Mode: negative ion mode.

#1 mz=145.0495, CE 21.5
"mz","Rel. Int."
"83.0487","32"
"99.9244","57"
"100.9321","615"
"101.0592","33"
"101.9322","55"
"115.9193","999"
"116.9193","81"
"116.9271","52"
Likely inorganic or metal-containing ion. (p = 0.80) The spectrum may be mixed. Observed at 561 s.

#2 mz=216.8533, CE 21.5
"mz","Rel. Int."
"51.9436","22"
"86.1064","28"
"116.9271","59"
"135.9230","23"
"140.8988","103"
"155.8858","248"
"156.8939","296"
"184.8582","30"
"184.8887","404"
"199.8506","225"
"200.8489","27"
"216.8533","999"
Likely inorganic or metal-containing ion. (p = 0.80) The spectrum may be mixed. Observed at 561 s.

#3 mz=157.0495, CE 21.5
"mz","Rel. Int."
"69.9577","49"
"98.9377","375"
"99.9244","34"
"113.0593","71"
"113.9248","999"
Likely inorganic or metal-containing ion. (p = 0.80) The spectrum may be mixed. Observed at 561 s.

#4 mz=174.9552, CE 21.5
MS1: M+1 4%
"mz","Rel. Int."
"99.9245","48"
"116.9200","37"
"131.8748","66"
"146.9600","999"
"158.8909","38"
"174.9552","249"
Likely inorganic or metal-containing ion. (p = 0.80). Observed at 562 s.

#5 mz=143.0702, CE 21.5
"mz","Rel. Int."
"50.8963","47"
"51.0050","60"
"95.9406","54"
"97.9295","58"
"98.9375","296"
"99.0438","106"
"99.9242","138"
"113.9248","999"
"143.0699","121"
Likely inorganic or metal-containing ion. (p = 0.80) The spectrum may be mixed. Observed at 562 s.

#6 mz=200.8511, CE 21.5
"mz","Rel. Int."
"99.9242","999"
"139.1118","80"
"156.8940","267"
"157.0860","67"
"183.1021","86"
Likely inorganic or metal-containing ion. A better scan would help confirm this. (p = 0.78) The spectrum may be mixed. Observed at 563 s.

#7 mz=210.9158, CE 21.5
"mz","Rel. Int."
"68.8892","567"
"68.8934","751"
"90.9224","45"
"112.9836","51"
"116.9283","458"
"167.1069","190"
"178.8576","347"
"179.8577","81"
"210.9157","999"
Likely inorganic or metal-containing ion. A better scan would help confirm this. (p = 0.78). Observed at 563 s.

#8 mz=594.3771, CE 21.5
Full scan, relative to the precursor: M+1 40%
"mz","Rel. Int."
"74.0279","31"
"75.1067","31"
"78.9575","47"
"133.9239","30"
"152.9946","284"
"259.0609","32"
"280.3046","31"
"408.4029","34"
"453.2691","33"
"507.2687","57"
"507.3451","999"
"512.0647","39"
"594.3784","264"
Likely the lipid LPS 23:0 (C29H58NO9P, [M-H]-). A better scan would help confirm this. (p = 0.76). Observed at 563 s.

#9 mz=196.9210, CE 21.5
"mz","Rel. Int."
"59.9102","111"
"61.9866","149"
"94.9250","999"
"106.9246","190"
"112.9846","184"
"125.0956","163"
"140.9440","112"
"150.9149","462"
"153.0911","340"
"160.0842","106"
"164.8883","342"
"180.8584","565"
Likely inorganic or metal-containing ion. (p = 0.80) The spectrum may be mixed. Observed at 563 s.

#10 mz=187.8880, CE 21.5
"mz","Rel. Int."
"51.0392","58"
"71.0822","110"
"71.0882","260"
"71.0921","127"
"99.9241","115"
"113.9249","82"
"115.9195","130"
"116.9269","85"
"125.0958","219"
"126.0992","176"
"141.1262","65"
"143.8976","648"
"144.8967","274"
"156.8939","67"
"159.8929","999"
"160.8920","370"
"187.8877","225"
Likely inorganic or metal-containing ion. (p = 0.80) The spectrum may be mixed. Observed at 563 s.

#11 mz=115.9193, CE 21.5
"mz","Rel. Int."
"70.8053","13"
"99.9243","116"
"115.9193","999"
Likely inorganic or metal-containing ion. A better scan would help confirm this. (p = 0.78). Observed at 563 s.

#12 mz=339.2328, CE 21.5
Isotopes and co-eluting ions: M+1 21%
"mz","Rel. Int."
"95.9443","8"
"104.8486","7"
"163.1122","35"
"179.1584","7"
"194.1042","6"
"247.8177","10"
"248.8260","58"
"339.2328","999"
Composition C23H31O2-; not identified further. Observed at 564 s.

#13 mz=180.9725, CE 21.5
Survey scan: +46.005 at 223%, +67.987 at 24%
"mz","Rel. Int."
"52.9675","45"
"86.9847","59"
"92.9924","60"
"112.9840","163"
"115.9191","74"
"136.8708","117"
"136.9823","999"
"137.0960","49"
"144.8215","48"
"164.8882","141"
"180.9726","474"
Likely inorganic or metal-containing ion. (p = 0.80). Observed at 564 s.

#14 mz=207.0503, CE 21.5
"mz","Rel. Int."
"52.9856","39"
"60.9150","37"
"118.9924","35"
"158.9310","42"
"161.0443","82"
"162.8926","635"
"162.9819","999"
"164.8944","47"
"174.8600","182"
Likely inorganic or metal-containing ion. (p = 0.80) The spectrum may be mixed. Observed at 564 s.

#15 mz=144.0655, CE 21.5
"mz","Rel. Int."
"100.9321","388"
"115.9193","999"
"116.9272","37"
Likely inorganic or metal-containing ion. (p = 0.80). Observed at 565 s.

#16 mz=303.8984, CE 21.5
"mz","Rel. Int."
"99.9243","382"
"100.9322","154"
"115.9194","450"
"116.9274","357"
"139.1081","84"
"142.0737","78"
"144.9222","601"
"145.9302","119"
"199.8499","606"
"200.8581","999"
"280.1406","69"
Likely inorganic or metal-containing ion. (p = 0.80). Observed at 565 s.

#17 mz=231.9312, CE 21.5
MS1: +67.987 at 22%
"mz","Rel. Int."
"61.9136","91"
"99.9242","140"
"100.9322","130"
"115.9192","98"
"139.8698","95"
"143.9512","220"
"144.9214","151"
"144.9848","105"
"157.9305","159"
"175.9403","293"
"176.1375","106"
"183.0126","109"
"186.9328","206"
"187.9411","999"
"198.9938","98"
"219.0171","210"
Likely inorganic or metal-containing ion. (p = 0.80). Observed at 566 s.

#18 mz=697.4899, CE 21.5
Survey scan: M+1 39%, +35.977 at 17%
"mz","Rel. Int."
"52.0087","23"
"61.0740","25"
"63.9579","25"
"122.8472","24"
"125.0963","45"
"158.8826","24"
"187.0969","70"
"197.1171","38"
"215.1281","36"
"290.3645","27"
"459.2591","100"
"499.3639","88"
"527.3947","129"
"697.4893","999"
Tentative composition C39H69O10-. Observed at 566 s.

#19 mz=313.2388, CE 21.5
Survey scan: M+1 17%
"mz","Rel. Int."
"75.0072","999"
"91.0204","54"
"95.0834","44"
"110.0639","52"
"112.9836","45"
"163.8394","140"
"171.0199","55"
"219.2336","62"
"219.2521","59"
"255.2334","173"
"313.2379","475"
Likely formula C18H34O4 ([M-H]-, ion C18H33O4-). Some main peaks are unassigned, so the spectrum may be mixed. Observed at 566 s.

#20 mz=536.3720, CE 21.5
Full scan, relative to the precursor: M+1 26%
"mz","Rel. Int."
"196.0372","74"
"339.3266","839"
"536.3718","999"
A weak lead: LPE 22:0, C27H56NO7P, [M-H]-. (p = 0.67). Observed at 567 s.

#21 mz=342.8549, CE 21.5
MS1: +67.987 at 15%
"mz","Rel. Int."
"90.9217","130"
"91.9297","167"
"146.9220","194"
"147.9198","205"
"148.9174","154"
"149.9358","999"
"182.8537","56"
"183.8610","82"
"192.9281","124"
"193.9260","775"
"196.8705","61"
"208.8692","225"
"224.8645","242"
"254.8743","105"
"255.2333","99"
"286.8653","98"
Likely inorganic or metal-containing ion. (p = 0.80). Observed at 567 s.

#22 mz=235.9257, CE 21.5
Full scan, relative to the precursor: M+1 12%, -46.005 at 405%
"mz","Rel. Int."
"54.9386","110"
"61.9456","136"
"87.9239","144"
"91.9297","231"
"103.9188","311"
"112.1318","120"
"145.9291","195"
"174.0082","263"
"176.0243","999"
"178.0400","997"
Likely inorganic or metal-containing ion. A better scan would help confirm this. (p = 0.78). Observed at 569 s.

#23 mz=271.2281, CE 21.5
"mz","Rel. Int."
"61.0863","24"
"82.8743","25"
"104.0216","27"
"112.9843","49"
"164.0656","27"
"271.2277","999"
Composition C16H31O3-; not identified further. A better scan would help confirm this. Observed at 571 s.

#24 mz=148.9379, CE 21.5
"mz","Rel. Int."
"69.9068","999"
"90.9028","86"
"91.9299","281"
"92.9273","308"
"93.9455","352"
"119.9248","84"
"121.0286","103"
Likely inorganic or metal-containing ion. (p = 0.80) The spectrum may be mixed. Observed at 571 s.

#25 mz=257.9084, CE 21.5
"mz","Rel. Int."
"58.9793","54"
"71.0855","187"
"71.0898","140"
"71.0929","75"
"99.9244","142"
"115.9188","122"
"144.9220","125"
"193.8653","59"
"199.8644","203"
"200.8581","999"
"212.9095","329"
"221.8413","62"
Likely inorganic or metal-containing ion. (p = 0.80). Observed at 571 s.

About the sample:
Organism or sample type: Solanum lycopersicum
Mass spectrometer: Thermo Q Exactive Plus Orbitrap
Run details: treatment: control (no waterlogging); strain: Moneymaker; method: C30 reversed phase, negative mode; material: roots; extract: isopropanol/chloroform/methanol lipid extraction; chromatography: Reversed phase; Thermo Accucore C30 (150 x 2.1mm,2.6um)
Title: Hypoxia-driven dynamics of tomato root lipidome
